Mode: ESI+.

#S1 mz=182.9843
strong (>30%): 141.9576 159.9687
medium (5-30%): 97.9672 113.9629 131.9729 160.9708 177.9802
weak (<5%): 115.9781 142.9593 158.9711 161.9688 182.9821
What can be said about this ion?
Likely inorganic or metal-containing ion. Retention time: 14.8 min.

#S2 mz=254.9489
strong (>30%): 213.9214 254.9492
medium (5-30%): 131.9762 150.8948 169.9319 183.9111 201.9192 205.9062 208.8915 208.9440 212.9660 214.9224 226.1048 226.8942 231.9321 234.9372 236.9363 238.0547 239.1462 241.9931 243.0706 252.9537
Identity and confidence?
Ion formula probably C7H6Cl3N2O2+. Retention time: 14.9 min.

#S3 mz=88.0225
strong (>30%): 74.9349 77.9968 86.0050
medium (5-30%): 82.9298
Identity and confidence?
Ion formula probably C3H6NS+. Retention time: 14.7 min.

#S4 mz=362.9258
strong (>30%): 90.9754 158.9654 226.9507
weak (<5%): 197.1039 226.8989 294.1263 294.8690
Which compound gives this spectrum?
Likely inorganic or metal-containing ion. Retention time: 14.6 min.

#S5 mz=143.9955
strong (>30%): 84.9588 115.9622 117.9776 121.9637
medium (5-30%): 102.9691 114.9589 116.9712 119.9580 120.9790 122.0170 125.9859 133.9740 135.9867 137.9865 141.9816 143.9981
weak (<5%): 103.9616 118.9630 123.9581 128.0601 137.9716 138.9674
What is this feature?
Likely inorganic or metal-containing ion. Retention time: 14.7 min.

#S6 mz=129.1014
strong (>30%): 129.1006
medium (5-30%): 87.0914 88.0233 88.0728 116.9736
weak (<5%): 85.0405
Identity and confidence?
Ion formula probably C6H13N2O+. Retention time: 14.6 min.

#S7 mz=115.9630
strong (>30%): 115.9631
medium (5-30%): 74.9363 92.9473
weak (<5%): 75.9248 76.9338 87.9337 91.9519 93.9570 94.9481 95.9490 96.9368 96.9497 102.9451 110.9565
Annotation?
Likely inorganic or metal-containing ion. Retention time: 14.7 min.

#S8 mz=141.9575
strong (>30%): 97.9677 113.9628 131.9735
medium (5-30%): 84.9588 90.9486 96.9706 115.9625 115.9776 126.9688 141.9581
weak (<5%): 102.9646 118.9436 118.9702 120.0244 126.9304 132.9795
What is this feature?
Likely inorganic or metal-containing ion. Retention time: 14.8 min.

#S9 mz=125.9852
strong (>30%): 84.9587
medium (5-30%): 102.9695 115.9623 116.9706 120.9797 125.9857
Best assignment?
Likely inorganic or metal-containing ion. Retention time: 14.7 min.

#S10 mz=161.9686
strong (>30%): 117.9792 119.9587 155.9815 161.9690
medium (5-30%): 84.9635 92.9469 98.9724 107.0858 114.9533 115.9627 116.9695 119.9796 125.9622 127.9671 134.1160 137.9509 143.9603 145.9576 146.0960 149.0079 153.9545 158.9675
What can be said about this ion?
Likely inorganic or metal-containing ion. A better scan would help confirm this. Retention time: 14.7 min.

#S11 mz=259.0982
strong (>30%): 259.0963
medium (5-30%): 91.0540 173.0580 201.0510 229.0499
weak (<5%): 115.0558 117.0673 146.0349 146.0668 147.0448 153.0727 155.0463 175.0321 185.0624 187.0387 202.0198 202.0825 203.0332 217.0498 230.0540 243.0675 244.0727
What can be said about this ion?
Tentatively Xanthoxyletin, COc1c2c(cc3oc(=O)ccc13)OC(C)(C)C=C2 or a related isomer (C15H14O4, [M+H]+). Retention time: 15.0 min.
Assigned peaks: 91.0540 C7H7+ (loss of C8H8O4); 147.0448 C9H7O2+ (loss of C6H8O2); 173.0580 C11H9O2+ (loss of C4H6O2); 187.0387 C11H7O3+ (loss of C4H8O); 203.0332 C11H7O4+ (loss of C4H8); 217.0498 C12H9O4+ (loss of C3H6); 229.0499 C13H9O4+ (loss of C2H6); 259.0963 precursor
Ranked candidates for C15H14O4 [M+H]+: Xanthoxyletin, COc1c2c(cc3oc(=O)ccc13)OC(C)(C)C=C2 0.24; 5-Methoxyseselin, COc1cc2c(c3oc(=O)ccc13)C=CC(C)(C)O2 0.08; 4-methoxy-8,8-dimethylpyrano[2,3-f]chromen-2-one, COc1cc(=O)oc2c3c(ccc12)OC(C)(C)C=C3 0.07; Alloxanthoxyletin, COc1cc2oc(=O)ccc2c2c1C=CC(C)(C)O2 0.07; none of these 0.54

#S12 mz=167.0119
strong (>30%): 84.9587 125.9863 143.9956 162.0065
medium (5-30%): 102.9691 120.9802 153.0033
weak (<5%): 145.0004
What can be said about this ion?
Likely inorganic or metal-containing ion. Retention time: 14.7 min.

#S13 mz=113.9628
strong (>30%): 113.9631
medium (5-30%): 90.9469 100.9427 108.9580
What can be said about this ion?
Likely iron adduct ion: FeC2H4NO+. A better scan would help confirm this. Retention time: 14.8 min.

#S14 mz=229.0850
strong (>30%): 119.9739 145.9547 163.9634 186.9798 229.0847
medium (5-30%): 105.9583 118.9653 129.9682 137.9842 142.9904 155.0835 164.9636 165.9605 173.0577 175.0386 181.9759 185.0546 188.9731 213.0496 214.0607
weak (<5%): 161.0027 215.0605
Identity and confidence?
C14H13O3+; most likely C14H12O3 as [M+H]+. No structure assigned. Some main peaks are unassigned, so the spectrum may be mixed. Retention time: 14.7 min.

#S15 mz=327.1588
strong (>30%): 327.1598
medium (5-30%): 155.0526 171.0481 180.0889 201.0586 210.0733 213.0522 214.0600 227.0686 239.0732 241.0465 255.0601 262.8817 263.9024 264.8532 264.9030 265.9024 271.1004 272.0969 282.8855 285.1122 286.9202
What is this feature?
Ion formula probably C20H23O4+. Some main peaks are unassigned, so the spectrum may be mixed. Retention time: 15.0 min.

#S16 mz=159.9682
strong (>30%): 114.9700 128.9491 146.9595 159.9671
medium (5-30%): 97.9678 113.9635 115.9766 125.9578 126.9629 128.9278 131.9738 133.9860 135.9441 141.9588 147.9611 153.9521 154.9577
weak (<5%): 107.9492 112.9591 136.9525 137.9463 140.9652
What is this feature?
Likely inorganic or metal-containing ion. Retention time: 14.8 min.

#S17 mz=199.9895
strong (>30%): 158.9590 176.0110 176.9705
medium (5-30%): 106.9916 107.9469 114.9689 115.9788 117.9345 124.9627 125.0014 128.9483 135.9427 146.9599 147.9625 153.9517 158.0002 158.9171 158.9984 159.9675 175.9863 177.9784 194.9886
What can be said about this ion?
Likely inorganic or metal-containing ion. Retention time: 14.9 min.

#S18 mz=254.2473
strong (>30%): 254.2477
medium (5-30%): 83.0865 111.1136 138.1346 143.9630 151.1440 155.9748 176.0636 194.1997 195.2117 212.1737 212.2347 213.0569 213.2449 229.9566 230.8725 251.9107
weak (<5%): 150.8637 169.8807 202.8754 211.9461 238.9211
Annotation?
Ion formula probably C16H32NO+. A better scan would help confirm this. Retention time: 14.6 min.

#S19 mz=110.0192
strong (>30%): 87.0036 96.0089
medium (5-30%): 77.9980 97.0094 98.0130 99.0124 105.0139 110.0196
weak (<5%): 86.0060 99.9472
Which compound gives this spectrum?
Likely magnesium adduct ion: MgC2H7O2Na+. Retention time: 14.8 min.

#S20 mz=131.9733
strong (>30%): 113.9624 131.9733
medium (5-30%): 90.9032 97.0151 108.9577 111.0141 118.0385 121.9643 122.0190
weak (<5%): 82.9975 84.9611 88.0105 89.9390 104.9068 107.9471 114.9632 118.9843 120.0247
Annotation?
Likely iron adduct ion: FeC2H6NO2+. A better scan would help confirm this. Retention time: 14.8 min.

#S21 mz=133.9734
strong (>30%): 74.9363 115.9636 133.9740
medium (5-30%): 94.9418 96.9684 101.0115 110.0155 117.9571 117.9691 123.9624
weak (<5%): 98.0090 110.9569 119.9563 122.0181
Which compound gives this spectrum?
Likely inorganic or metal-containing ion. Retention time: 14.7 min.

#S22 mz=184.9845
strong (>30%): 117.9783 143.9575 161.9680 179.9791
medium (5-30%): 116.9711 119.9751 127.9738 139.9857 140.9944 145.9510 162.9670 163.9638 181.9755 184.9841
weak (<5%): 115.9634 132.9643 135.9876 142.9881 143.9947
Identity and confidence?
Likely inorganic or metal-containing ion. Retention time: 14.7 min.

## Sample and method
Source: Citrus sinensis
Acquired on: maXis 4G
Study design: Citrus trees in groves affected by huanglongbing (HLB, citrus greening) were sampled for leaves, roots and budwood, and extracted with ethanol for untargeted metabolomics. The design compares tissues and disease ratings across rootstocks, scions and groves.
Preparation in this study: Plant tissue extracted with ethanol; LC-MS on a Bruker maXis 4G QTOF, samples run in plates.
Sample metadata: strain: Valencia; genotype: rootstock: Swingle; health: Sick; hlb disease rating: 5; material: Roots
Data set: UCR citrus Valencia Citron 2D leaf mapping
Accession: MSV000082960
